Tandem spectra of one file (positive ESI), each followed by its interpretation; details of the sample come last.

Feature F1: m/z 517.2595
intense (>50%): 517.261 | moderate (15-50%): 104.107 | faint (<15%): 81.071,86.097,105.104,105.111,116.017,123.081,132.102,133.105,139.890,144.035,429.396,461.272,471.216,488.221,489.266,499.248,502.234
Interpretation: Formula candidates: C20H41N2O13+ (score 0.55, explains 56%); C33H33N4O2+ (score 0.20, explains 56%). If right, neutral C20H40N2O13, [M+H]+. If C20H41N2O13+: peaks explained: 489.266 C19H41N2O12+, 461.272 C18H41N2O11+, 132.102 C6H14NO2+, 104.107 C5H14NO+, 86.097 C5H12N+. Observed at 11.7 min.

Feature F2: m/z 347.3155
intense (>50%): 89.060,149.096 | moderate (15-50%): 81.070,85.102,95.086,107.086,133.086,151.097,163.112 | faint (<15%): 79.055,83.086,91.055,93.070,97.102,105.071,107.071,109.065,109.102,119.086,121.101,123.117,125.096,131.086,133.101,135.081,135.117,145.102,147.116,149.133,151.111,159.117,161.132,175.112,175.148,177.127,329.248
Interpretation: Tentative composition C20H43O4+. A better scan would help confirm this. Observed at 11.3 min.
Annotated peaks: 175.148: C13H19+ | 161.132: C12H17+ | 151.097: C6H15O4+ | 149.133: C11H17+ | 147.116: C11H15+ | 135.117: C10H15+ | 125.096: C8H13O+ | 123.117: C9H15+ | 119.086: C9H11+ | 109.102: C8H13+ | 109.065: C7H9O+ | 107.086: C8H11+ | 107.071: C4H11O3+ | 105.071: C8H9+ | 97.102: C7H13+ | 95.086: C7H11+ | 93.070: C7H9+ | 91.055: C7H7+ | 85.102: C6H13+ | 83.086: C6H11+ | 81.070: C6H9+ | 79.055: C6H7+
Candidates for C20H42O4 [M+H]+, with the chance of each: 2-[2-(2-tetradecoxyethoxy)ethoxy]ethanol, CCCCCCCCCCCCCCOCCOCCOCCO 0.24 | none of these 0.76

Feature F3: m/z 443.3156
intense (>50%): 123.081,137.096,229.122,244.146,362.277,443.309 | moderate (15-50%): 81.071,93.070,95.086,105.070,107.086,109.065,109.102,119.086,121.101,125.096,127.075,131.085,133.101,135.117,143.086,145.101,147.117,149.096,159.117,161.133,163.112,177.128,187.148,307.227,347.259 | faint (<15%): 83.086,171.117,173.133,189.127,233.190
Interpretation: By mass alone: 173.133 C13H17+, 171.117 C13H15+, 163.112 C11H15O+, 161.133 C12H17+, 159.117 C12H15+, 149.096 C10H13O+, 147.117 C11H15+, 143.086 C11H11+, 137.096 C9H13O+, 135.117 C10H15+, 127.075 C7H11O2+, 125.096 C8H13O+, 119.086 C9H11+, 109.102 C8H13+, 109.065 C7H9O+, 107.086 C8H11+, 105.070 C8H9+, 95.086 C7H11+, 93.070 C7H9+, 83.086 C6H11+, 81.071 C6H9+. Observed at 11.3 min.

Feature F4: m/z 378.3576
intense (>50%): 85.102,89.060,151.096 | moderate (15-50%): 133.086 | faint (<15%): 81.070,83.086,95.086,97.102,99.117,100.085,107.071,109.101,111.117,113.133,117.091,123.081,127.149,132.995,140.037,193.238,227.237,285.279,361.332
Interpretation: [M+NH4]+ of C21H44O4; a weak lead is 2-[2-(2-pentadecoxyethoxy)ethoxy]ethanol, CCCCCCCCCCCCCCCOCCOCCOCCO or something close to it. Observed at 11.5 min.
Annotated peaks: 361.332: C21H45O4+ (loss of NH3) | 285.279: C18H37O2+ (loss of C3H11NO2) | 151.096: C6H15O4+ | 117.091: C6H13O2+ | 107.071: C4H11O3+ | 99.117: C7H15+ | 97.102: C7H13+ | 95.086: C7H11+ | 85.102: C6H13+ | 83.086: C6H11+ | 81.070: C6H9+
Candidates for C21H44O4 [M+NH4]+, with the chance of each: 2-[2-(2-pentadecoxyethoxy)ethoxy]ethanol, CCCCCCCCCCCCCCCOCCOCCOCCO 0.64 | none of these 0.36

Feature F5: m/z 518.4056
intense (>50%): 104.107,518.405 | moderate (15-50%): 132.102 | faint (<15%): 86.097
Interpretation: [M+H]+ of C28H55NO7; a weak lead is LDGCC 18:0, CCCCCCCCCCCCCCCCCC(=O)OCC(O)COC(OCC[N+](C)(C)C)C(=O)[O-] or something close to it. Observed at 12.6 min.
Annotated peaks: 518.405: C28H56NO7+ precursor | 132.102: C6H14NO2+ | 104.107: C5H14NO+ | 86.097: C5H12N+
Candidates for C28H55NO7 [M+H]+, with the chance of each: LDGCC 18:0, CCCCCCCCCCCCCCCCCC(=O)OCC(O)COC(OCC[N+](C)(C)C)C(=O)[O-] 0.61 | none of these 0.39

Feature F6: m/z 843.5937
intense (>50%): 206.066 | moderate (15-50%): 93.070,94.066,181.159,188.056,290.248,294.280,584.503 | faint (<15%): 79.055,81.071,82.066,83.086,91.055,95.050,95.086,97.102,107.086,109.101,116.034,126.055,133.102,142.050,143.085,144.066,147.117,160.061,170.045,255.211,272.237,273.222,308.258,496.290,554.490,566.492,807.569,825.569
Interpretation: By mass alone: 170.045 C7H8NO4+, 160.061 C6H10NO4+, 147.117 C11H15+, 144.066 C6H10NO3+, 143.085 C11H11+, 142.050 C6H8NO3+, 126.055 C6H8NO2+, 116.034 C4H6NO3+, 109.101 C8H13+, 107.086 C8H11+, 97.102 C7H13+, 95.086 C7H11+, 95.050 C6H7O+, 94.066 C6H8N+, 93.070 C7H9+, 91.055 C7H7+, 83.086 C6H11+, 79.055 C6H7+. Observed at 11.7 min.

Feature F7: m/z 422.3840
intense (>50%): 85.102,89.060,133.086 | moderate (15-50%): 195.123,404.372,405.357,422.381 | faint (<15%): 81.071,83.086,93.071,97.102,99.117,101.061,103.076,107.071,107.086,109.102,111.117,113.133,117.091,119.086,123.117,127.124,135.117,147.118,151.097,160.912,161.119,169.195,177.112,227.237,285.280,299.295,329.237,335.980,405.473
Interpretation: [M+NH4]+ of C23H48O5; a weak lead is 2-[2-[2-(2-pentadecoxyethoxy)ethoxy]ethoxy]ethanol, CCCCCCCCCCCCCCCOCCOCCOCCOCCO or something close to it. Observed at 11.5 min.
Annotated peaks: 422.381: C23H52NO5+ precursor | 405.357: C23H49O5+ (loss of NH3) | 227.237: C15H31O+ | 195.123: C8H19O5+ | 169.195: C12H25+ | 151.097: C6H15O4+ | 117.091: C6H13O2+ | 111.117: C8H15+ | 107.071: C4H11O3+ | 103.076: C5H11O2+ | 99.117: C7H15+ | 97.102: C7H13+ | 85.102: C6H13+ | 83.086: C6H11+ | 81.071: C6H9+
Candidates for C23H48O5 [M+NH4]+, with the chance of each: 2-[2-[2-(2-pentadecoxyethoxy)ethoxy]ethoxy]ethanol, CCCCCCCCCCCCCCCOCCOCCOCCOCCO 0.38 | 1-[2-[2-[2-(2-ethoxyethoxy)ethoxy]ethoxy]ethoxy]tridecane, CCCCCCCCCCCCCOCCOCCOCCOCCOCC 0.04 | CC(C)CCCC(C)CCCC(C)CCOCCOCCOCCOCCO 0.03 | none of these 0.55

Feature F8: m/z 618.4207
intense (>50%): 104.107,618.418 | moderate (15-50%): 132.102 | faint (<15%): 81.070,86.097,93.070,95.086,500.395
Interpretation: Formula candidates: C32H60NO10+ (score 0.74, explains 85%). By mass alone: 132.102 C6H14NO2+, 104.107 C5H14NO+. Often a marker: 104.107 (choline); isomers are possible. Observed at 11.3 min.

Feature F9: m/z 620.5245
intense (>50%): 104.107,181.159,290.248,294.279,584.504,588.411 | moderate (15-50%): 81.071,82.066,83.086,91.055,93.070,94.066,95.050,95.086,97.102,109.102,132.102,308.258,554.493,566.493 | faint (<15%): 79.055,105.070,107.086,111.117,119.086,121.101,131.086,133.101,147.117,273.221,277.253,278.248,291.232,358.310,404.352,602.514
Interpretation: Tentatively the lipid Cer 38:4;O4 (C38H69NO5, [M+H]+). Observed at 11.6 min.
Annotated peaks: 602.514: C38H68NO4+ (loss of H2O) | 584.504: C38H66NO3+ (loss of 2 H2O) | 566.493: C38H64NO2+ (loss of 3 H2O) | 554.493: C37H64NO2+ (loss of CH6O3) | 404.352: C26H46NO2+ | 358.310: C24H40NO+ | 308.258: C19H34NO2+ | 294.279: C19H36NO+ | 291.232: C19H31O2+ | 290.248: C19H32NO+ | 278.248: C18H32NO+ | 277.253: C19H33O+ | 273.221: C19H29O+ | 181.159: C12H21O+ | 147.117: C11H15+ | 132.102: C6H14NO2+ | 119.086: C9H11+ | 111.117: C8H15+ | 109.102: C8H13+ | 107.086: C8H11+ | 105.070: C8H9+ | 104.107: C5H14NO+ | 97.102: C7H13+ | 95.086: C7H11+ | 95.050: C6H7O+ | 94.066: C6H8N+ | 93.070: C7H9+ | 91.055: C7H7+ | 83.086: C6H11+ | 82.066: C5H8N+ | 81.071: C6H9+ | 79.055: C6H7+

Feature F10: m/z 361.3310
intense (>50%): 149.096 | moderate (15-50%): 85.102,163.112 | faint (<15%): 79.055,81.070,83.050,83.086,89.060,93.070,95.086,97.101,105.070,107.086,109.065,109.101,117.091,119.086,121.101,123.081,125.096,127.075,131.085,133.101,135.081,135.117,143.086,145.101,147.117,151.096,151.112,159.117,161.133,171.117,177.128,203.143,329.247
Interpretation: Tentative composition C21H45O4+. Another ion of the same compound would help confirm this. Observed at 11.5 min.

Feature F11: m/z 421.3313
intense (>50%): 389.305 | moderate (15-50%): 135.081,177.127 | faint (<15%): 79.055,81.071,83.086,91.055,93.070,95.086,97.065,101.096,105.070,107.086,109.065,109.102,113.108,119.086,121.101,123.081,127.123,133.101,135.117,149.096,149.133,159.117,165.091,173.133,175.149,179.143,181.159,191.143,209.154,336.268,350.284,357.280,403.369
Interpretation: Ion C26H45O4+, likely [M+H]+ of C26H44O4; structure open. Observed at 11.7 min.
Annotated peaks: 389.305: C25H41O3+ (loss of CH4O) | 191.143: C13H19O+ | 177.127: C12H17O+ | 175.149: C13H19+ | 165.091: C10H13O2+ | 135.081: C9H11O+ | 119.086: C9H11+ | 109.102: C8H13+ | 109.065: C7H9O+ | 107.086: C8H11+ | 101.096: C6H13O+ | 95.086: C7H11+ | 93.070: C7H9+ | 81.071: C6H9+

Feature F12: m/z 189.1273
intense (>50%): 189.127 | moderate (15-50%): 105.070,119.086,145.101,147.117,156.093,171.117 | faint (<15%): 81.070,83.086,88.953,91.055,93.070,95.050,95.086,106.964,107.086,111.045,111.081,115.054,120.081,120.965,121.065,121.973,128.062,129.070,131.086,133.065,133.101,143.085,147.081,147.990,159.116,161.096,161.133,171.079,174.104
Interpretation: Neutral losses: H2O to 171.117, C2H2O to 147.117, C3H6 to 147.081, C2H6O to 143.085. By mass alone: 171.117 C13H15+, 161.133 C12H17+, 147.117 C11H15+, 143.085 C11H11+, 133.065 C9H9O+, 129.070 C10H9+, 121.065 C8H9O+, 120.081 C8H10N+, 119.086 C9H11+, 115.054 C9H7+, 111.081 C7H11O+, 107.086 C8H11+, 105.070 C8H9+, 95.086 C7H11+, 95.050 C6H7O+, 93.070 C7H9+, 91.055 C7H7+, 83.086 C6H11+, 81.070 C6H9+. Often a marker: 91.055 (benzyl or tropylium); isomers are possible. Observed at 13.5 min.

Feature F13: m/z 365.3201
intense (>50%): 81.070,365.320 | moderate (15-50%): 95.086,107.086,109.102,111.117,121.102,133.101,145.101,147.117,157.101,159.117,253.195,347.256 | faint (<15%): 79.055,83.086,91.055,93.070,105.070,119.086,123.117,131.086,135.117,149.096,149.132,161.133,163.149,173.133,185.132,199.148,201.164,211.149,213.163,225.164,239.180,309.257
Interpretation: Ion C27H41+, likely [M+H-2H2O]+ of C27H44O2; structure open. Observed at 11.6 min.
Annotated peaks: 365.320: C27H41+ precursor | 253.195: C19H25+ | 239.180: C18H23+ | 225.164: C17H21+ | 213.163: C16H21+ | 211.149: C16H19+ | 201.164: C15H21+ | 199.148: C15H19+ | 185.132: C14H17+ | 173.133: C13H17+ | 163.149: C12H19+ | 161.133: C12H17+ | 159.117: C12H15+ | 157.101: C12H13+ | 149.132: C11H17+ | 147.117: C11H15+ | 135.117: C10H15+ | 123.117: C9H15+ | 119.086: C9H11+ | 111.117: C8H15+ | 109.102: C8H13+ | 107.086: C8H11+ | 105.070: C8H9+ | 95.086: C7H11+ | 93.070: C7H9+ | 91.055: C7H7+ | 83.086: C6H11+ | 81.070: C6H9+ | 79.055: C6H7+

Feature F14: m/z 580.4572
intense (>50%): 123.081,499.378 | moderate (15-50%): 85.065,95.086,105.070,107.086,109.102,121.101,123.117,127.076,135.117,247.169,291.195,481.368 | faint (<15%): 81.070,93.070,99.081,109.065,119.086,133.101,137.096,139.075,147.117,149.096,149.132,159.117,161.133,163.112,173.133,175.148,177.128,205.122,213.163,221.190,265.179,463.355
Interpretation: Formula candidates: C34H62NO6+ (score 0.89, explains 96%). If right, neutral C34H58O6, [M+NH4]+. If C34H62NO6+: fragment formulas: 499.378 C32H51O4+, 481.368 C32H49O3+, 291.195 C18H27O3+, 247.169 C16H23O2+, 221.190 C15H25O+, 213.163 C16H21+, 205.122 C13H17O2+, 177.128 C12H17O+, 175.148 C13H19+, 173.133 C13H17+, 163.112 C11H15O+, 161.133 C12H17+, 159.117 C12H15+, 149.132 C11H17+, 149.096 C10H13O+, 147.117 C11H15+, 139.075 C8H11O2+, 137.096 C9H13O+, 135.117 C10H15+, 127.076 C7H11O2+, 123.117 C9H15+, 119.086 C9H11+, 109.102 C8H13+, 109.065 C7H9O+, 107.086 C8H11+, 105.070 C8H9+, 99.081 C6H11O+, 95.086 C7H11+, 93.070 C7H9+, 85.065 C5H9O+, 81.070 C6H9+. Observed at 11.8 min.

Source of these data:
Source given for the study: environmental samples
MS platform: Q Exactive
Sample metadata: extract: PPL solid-phase extraction; material: seawater dissolved organic matter; setting: sea foam; method: positive mode
Title: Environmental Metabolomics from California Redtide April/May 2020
